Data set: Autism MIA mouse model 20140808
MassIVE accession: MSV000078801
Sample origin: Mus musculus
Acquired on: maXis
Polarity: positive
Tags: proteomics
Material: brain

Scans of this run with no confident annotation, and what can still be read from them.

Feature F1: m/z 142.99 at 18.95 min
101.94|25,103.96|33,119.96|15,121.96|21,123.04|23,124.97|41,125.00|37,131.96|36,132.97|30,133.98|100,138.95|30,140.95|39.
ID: Reads as inorganic or metal-containing ion.

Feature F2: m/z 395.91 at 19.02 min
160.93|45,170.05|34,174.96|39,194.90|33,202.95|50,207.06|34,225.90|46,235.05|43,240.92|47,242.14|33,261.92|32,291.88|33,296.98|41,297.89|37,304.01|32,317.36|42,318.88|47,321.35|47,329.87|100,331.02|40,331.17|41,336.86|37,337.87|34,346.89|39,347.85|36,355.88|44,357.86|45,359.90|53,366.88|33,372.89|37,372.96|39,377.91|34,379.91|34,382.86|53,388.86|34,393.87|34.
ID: Reads as inorganic or metal-containing ion.

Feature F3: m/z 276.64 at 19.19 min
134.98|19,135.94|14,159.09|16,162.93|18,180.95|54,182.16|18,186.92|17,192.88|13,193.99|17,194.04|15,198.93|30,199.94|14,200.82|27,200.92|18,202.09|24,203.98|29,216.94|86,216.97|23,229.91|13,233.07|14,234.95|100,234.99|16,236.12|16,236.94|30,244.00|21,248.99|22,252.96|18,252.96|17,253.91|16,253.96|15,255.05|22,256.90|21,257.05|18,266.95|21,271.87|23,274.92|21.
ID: Reads as inorganic or metal-containing ion.

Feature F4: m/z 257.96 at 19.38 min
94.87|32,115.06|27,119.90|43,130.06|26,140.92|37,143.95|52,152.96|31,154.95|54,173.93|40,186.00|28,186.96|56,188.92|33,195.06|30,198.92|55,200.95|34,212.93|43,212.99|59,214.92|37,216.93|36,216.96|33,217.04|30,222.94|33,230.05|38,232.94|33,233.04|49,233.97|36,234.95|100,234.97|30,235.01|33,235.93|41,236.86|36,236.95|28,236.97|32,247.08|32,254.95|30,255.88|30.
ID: Reads as inorganic or metal-containing ion.

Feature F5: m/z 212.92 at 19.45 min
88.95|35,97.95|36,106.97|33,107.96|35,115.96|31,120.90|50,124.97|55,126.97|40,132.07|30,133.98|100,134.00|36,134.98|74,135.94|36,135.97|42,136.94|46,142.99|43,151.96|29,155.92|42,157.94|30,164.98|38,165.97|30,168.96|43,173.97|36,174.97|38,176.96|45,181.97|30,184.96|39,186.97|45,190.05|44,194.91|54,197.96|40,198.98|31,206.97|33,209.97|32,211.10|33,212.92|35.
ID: Reads as inorganic or metal-containing ion.

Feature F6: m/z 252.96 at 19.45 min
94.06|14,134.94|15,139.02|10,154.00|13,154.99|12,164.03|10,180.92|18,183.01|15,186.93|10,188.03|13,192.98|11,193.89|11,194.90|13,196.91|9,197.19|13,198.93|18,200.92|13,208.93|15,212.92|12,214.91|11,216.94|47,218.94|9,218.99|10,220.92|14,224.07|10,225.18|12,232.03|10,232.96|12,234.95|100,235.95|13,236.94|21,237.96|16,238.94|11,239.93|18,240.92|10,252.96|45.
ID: Reads as inorganic or metal-containing ion.

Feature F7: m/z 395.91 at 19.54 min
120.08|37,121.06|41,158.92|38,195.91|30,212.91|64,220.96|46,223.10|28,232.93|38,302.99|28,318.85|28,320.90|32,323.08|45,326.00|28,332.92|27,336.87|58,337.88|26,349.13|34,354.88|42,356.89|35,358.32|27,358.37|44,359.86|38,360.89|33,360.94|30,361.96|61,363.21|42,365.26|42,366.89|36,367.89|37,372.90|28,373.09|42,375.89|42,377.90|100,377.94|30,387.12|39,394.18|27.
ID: Reads as inorganic or metal-containing ion.

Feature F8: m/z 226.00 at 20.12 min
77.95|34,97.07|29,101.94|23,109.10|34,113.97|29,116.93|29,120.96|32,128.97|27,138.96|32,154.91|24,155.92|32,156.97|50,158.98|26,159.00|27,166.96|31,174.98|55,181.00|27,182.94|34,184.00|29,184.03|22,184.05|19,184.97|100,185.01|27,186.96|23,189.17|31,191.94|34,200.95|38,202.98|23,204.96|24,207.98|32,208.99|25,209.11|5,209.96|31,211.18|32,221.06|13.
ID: Reads as inorganic or metal-containing ion.

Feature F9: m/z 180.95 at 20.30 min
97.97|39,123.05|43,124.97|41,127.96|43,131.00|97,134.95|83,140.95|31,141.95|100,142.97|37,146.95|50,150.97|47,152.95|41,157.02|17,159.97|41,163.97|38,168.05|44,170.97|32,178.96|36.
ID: Reads as inorganic or metal-containing ion.

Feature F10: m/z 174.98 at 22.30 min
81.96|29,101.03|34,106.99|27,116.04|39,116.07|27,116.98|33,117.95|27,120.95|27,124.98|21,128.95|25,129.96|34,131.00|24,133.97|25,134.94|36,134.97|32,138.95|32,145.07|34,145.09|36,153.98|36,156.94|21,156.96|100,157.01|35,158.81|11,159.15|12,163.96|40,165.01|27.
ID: Reads as inorganic or metal-containing ion.

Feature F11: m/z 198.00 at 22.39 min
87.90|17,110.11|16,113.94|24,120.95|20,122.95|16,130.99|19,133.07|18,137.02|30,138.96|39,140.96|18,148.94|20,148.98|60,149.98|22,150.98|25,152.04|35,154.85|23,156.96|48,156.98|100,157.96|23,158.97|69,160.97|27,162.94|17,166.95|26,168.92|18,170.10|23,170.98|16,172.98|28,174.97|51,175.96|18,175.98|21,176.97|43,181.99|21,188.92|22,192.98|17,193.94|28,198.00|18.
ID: Reads as inorganic or metal-containing ion.

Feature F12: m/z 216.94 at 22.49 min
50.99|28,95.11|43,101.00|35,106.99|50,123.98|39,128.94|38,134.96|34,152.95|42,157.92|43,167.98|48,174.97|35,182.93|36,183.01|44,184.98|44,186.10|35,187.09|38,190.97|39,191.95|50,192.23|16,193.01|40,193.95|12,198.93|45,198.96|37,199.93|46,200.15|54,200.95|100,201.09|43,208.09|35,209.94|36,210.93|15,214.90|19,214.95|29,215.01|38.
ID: Reads as inorganic or metal-containing ion.

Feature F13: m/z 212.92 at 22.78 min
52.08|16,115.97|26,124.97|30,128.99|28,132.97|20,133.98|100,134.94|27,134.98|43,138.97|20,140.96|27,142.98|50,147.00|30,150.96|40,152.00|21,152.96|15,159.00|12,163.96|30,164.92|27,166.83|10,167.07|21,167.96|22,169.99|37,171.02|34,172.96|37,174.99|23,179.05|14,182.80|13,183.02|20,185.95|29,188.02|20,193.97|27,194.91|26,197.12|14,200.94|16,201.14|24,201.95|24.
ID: Reads as inorganic or metal-containing ion.

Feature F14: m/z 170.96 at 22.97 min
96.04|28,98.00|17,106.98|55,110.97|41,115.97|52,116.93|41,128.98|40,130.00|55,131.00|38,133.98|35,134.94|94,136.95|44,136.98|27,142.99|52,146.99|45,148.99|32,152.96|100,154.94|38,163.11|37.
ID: Reads as inorganic or metal-containing ion.

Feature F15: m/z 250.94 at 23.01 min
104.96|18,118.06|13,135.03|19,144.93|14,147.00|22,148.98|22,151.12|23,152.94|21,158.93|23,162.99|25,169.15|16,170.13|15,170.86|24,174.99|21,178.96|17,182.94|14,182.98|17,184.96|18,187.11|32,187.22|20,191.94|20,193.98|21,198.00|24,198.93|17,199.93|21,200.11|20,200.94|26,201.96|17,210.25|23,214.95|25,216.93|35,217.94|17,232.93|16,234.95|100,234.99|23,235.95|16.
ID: Reads as inorganic or metal-containing ion.
